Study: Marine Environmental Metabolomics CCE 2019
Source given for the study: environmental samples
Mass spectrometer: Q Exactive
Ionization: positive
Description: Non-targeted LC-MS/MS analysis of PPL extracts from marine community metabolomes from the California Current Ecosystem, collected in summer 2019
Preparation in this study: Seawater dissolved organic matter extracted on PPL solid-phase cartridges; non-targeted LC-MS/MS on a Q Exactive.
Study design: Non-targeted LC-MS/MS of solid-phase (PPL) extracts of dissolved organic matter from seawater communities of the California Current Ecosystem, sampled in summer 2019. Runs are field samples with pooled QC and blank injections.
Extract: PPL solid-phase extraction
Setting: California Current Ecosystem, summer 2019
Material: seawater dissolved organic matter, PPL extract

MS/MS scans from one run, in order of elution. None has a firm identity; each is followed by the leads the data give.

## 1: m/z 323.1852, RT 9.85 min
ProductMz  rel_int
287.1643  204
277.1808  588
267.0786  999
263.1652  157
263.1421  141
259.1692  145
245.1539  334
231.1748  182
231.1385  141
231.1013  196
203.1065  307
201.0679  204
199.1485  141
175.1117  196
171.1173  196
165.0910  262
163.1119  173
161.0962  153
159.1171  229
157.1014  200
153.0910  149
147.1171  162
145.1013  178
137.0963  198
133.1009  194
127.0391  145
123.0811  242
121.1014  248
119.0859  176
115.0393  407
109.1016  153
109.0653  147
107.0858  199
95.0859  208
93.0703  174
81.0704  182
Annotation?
Tentative composition C18H27O5+. Estimated probability 0.73.
Chance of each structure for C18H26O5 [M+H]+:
C=CCCC1C(=O)OC2OC3(C)CCC4C(C)CCC1C24OO3: 20%
something else: 80%
Annotated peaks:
287.1643: C18H23O3+ loss of 2 H2O
277.1808: C17H25O3+ loss of CH2O2
263.1652: C16H23O3+ loss of C2H4O2
259.1692: C17H23O2+ loss of CH2O2 + H2O
245.1539: C16H21O2+ loss of C2H6O3
231.1748: C16H23O+ loss of C2H4O4
231.1385: C15H19O2+ loss of C3H8O3
203.1065: C13H15O2+
199.1485: C15H19+
175.1117: C12H15O+
171.1173: C13H15+
165.0910: C10H13O2+
163.1119: C11H15O+
161.0962: C11H13O+
159.1171: C12H15+
157.1014: C12H13+
153.0910: C9H13O2+
147.1171: C11H15+
145.1013: C11H13+
137.0963: C9H13O+
133.1009: C10H13+
127.0391: C6H7O3+
123.0811: C8H11O+
121.1014: C9H13+
119.0859: C9H11+
115.0393: C5H7O3+
109.1016: C8H13+
109.0653: C7H9O+
107.0858: C8H11+
95.0859: C7H11+
93.0703: C7H9+
81.0704: C6H9+

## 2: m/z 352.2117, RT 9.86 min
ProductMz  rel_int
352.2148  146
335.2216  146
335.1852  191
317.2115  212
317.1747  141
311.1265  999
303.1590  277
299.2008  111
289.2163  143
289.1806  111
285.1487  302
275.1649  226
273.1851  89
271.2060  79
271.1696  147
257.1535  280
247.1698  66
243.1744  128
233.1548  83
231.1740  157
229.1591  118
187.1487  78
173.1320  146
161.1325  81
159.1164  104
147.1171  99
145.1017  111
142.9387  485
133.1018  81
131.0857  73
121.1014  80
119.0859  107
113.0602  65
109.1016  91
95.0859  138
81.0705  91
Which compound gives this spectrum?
C19H30NO5+; most likely C19H26O5 as [M+NH4]+. No structure assigned. Estimated probability 0.94.
Annotated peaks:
352.2148: C19H30NO5+ precursor
335.1852: C19H27O5+ loss of NH3
317.1747: C19H25O4+ loss of H2O + NH3
303.1590: C18H23O4+ loss of CH7NO
289.1806: C18H25O3+ loss of CH5NO2
285.1487: C18H21O3+ loss of CH9NO2
275.1649: C17H23O3+ loss of C2H7NO2
273.1851: C18H25O2+ loss of CH5NO3
271.1696: C18H23O2+ loss of CH7NO3
257.1535: C17H21O2+ loss of C2H9NO3
247.1698: C16H23O2+
243.1744: C17H23O+
233.1548: C15H21O2+
231.1740: C16H23O+
229.1591: C16H21O+
187.1487: C14H19+
173.1320: C13H17+
161.1325: C12H17+
159.1164: C12H15+
147.1171: C11H15+
145.1017: C11H13+
133.1018: C10H13+
131.0857: C10H11+
121.1014: C9H13+
119.0859: C9H11+
113.0602: C6H9O2+
109.1016: C8H13+
95.0859: C7H11+
81.0705: C6H9+

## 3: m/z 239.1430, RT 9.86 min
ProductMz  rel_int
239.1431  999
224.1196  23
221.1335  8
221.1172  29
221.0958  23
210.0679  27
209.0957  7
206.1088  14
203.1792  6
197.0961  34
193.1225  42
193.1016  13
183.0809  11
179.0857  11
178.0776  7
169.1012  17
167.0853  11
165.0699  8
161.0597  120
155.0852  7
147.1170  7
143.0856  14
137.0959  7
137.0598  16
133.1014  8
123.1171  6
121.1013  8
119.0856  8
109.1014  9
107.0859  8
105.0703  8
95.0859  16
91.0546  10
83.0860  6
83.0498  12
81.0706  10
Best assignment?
Tentative composition C17H19O+. A better scan would help confirm this.

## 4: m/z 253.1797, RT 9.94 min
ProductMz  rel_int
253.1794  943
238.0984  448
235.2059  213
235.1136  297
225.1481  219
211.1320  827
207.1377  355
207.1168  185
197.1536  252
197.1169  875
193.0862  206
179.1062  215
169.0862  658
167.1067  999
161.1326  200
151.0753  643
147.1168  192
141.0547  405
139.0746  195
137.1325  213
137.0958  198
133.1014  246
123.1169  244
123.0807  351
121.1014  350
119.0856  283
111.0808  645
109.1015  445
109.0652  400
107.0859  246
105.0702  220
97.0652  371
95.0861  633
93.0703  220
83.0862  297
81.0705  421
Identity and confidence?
C15H25O3+; most likely C15H24O3 as [M+H]+. No structure assigned. Estimated probability 0.72.
Annotated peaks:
253.1794: C15H25O3+ precursor
207.1377: C13H19O2+ loss of C2H6O
197.1536: C12H21O2+ loss of C3H4O
197.1169: C11H17O3+ loss of C4H8
179.1062: C11H15O2+ loss of C4H10O
169.0862: C9H13O3+ loss of C6H12
167.1067: C10H15O2+ loss of C5H10O
161.1326: C12H17+ loss of C3H8O3
151.0753: C9H11O2+
147.1168: C11H15+
141.0547: C7H9O3+
137.1325: C10H17+
137.0958: C9H13O+
133.1014: C10H13+
123.1169: C9H15+
123.0807: C8H11O+
121.1014: C9H13+
119.0856: C9H11+
111.0808: C7H11O+
109.1015: C8H13+
109.0652: C7H9O+
107.0859: C8H11+
105.0702: C8H9+
97.0652: C6H9O+
95.0861: C7H11+
93.0703: C7H9+
83.0862: C6H11+
81.0705: C6H9+

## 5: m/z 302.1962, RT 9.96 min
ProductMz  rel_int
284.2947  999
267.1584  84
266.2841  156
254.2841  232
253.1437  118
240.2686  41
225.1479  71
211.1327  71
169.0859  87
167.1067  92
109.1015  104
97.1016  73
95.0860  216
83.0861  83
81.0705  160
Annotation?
C15H28NO5+; most likely C15H24O5 as [M+NH4]+. No structure assigned. Much of the strong signal is not assigned to this ion.

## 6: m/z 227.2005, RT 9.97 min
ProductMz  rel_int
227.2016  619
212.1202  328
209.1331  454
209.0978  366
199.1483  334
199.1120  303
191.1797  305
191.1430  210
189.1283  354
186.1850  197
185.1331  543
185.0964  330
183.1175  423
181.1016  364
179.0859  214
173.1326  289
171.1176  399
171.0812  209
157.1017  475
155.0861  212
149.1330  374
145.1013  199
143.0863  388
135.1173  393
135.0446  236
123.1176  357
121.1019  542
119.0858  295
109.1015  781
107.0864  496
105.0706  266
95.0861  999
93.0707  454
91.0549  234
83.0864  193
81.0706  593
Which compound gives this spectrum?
Composition C14H27O2+; not identified further. A better scan would help confirm this.

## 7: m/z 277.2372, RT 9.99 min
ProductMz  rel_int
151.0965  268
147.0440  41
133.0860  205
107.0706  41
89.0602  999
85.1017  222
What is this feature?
Likely 2-[2-(2-nonoxyethoxy)ethoxy]ethanol, CCCCCCCCCOCCOCCOCCO (C15H32O4, [M+H]+). Estimated probability 0.74.
Chance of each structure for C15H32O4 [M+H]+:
2-[2-(2-nonoxyethoxy)ethoxy]ethanol, CCCCCCCCCOCCOCCOCCO: 74%
2-[2-[2-(2-methyloctoxy)ethoxy]ethoxy]ethanol, CCCCCCC(C)COCCOCCOCCO: 3%
something else: 23%
Annotated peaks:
151.0965: C6H15O4+ (piece *OCCOCCOCCO)
107.0706: C4H11O3+ (piece *OCCOCCO)
85.1017: C6H13+ (piece *CCCCCC)

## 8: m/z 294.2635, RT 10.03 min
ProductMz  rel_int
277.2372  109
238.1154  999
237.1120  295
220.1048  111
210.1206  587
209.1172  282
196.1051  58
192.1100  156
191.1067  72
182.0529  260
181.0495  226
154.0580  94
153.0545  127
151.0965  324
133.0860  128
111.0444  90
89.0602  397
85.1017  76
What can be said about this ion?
C15H36NO4+; most likely C15H32O4 as [M+NH4]+. No structure assigned. Much of the strong signal is not assigned to this ion.

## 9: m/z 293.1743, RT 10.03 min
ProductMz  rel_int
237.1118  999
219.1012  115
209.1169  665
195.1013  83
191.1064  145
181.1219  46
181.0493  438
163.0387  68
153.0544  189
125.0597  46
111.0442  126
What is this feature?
C17H25O4+; most likely C17H24O4 as [M+H]+. No structure assigned. Estimated probability 0.84.
Annotated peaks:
237.1118: C13H17O4+ loss of C4H8
219.1012: C13H15O3+ loss of C4H10O
209.1169: C12H17O3+ loss of C5H8O
195.1013: C11H15O3+ loss of C6H10O
191.1064: C12H15O2+
181.1219: C11H17O2+
181.0493: C9H9O4+
163.0387: C9H7O3+
153.0544: C8H9O3+
125.0597: C7H9O2+
111.0442: C6H7O2+

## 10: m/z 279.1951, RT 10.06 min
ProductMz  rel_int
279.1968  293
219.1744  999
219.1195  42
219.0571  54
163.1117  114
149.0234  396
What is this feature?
C17H27O3+; most likely C17H26O3 as [M+H]+. No structure assigned. Estimated probability 0.83.
Annotated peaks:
279.1968: C17H27O3+ precursor
219.1744: C15H23O+ loss of C2H4O2
163.1117: C11H15O+

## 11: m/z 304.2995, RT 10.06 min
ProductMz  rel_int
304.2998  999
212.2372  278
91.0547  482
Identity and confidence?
[M]+ of C21H38N: Benzododecinium, CCCCCCCCCCCC[N+](C)(C)Cc1ccccc1, or an isomer much like it. Likely class: Benzene and substituted derivatives. Estimated probability 0.97.
Chance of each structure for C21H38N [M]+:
Benzododecinium, CCCCCCCCCCCC[N+](C)(C)Cc1ccccc1: 97%
something else: 3%
Annotated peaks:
304.2998: C21H38N+ precursor
212.2372: C14H30N+ loss of C7H8
91.0547: C7H7+

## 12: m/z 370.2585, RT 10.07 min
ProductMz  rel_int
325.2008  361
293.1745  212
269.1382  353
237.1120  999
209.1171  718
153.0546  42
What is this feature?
Tentative composition C20H36NO5+. Estimated probability 0.58.
Annotated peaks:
325.2008: C18H29O5+ loss of C2H7N
269.1382: C14H21O5+
209.1171: C12H17O3+
153.0546: C8H9O3+

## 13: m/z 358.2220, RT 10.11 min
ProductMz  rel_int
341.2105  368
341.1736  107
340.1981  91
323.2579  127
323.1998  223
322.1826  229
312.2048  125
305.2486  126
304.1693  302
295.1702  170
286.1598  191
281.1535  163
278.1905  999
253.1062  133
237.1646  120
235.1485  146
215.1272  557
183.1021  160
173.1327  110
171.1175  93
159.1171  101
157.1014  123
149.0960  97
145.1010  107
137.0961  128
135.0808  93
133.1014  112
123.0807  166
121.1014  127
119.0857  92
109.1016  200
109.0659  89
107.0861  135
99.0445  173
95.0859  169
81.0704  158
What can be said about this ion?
Composition C18H32NO6+; not identified further. A better scan would help confirm this.

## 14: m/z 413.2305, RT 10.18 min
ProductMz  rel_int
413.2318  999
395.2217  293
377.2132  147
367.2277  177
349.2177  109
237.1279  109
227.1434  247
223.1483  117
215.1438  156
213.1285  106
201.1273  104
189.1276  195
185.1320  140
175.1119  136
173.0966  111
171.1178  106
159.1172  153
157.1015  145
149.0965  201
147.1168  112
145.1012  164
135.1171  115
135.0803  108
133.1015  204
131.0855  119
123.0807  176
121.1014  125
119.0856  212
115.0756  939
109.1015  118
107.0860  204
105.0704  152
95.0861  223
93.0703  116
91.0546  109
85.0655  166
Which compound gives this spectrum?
Losses from the precursor: H2O to 395.2217. Low-mass fragments fit 171.1178 C13H15+, 159.1172 C12H15+, 157.1015 C12H13+, 149.0965 C10H13O+, 147.1168 C11H15+, 145.1012 C11H13+, 135.1171 C10H15+, 135.0803 C9H11O+, 133.1015 C10H13+, 131.0855 C10H11+, 123.0807 C8H11O+, 121.1014 C9H13+, 119.0856 C9H11+, 115.0756 C6H11O2+, 109.1015 C8H13+, 107.0860 C8H11+, 105.0704 C8H9+, 95.0861 C7H11+, 93.0703 C7H9+, 91.0546 C7H7+, 85.0655 C5H9O+.

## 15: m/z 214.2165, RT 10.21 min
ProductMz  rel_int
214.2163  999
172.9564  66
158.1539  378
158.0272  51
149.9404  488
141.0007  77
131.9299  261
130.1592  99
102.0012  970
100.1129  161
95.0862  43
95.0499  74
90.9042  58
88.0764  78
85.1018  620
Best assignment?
Tentative composition C13H28NO+.

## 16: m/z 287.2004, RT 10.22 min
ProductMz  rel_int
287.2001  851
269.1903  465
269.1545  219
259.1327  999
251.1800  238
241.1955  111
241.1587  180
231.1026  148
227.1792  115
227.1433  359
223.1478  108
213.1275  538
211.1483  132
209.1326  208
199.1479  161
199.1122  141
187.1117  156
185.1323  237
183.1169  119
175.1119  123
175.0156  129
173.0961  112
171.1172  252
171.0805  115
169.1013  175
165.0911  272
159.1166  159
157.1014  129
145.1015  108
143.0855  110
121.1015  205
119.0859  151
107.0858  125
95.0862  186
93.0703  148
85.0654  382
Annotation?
Composition C19H27O2+; not identified further. Estimated probability 1.00.
Annotated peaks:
287.2001: C19H27O2+ precursor
269.1903: C19H25O+ loss of H2O
251.1800: C19H23+ loss of 2 H2O
241.1955: C18H25+ loss of CH2O2
241.1587: C17H21O+ loss of C2H6O
227.1792: C17H23+ loss of C2H4O2
227.1433: C16H19O+ loss of C3H8O
223.1478: C17H19+ loss of C2H8O2
213.1275: C15H17O+ loss of C4H10O
211.1483: C16H19+ loss of C3H8O2
209.1326: C16H17+ loss of C3H10O2
199.1479: C15H19+ loss of C4H8O2
199.1122: C14H15O+ loss of C5H12O
187.1117: C13H15O+
185.1323: C14H17+
183.1169: C14H15+
175.1119: C12H15O+
173.0961: C12H13O+
171.1172: C13H15+
171.0805: C12H11O+
169.1013: C13H13+
165.0911: C10H13O2+
159.1166: C12H15+
157.1014: C12H13+
145.1015: C11H13+
143.0855: C11H11+
121.1015: C9H13+
119.0859: C9H11+
107.0858: C8H11+
95.0862: C7H11+
93.0703: C7H9+
85.0654: C5H9O+
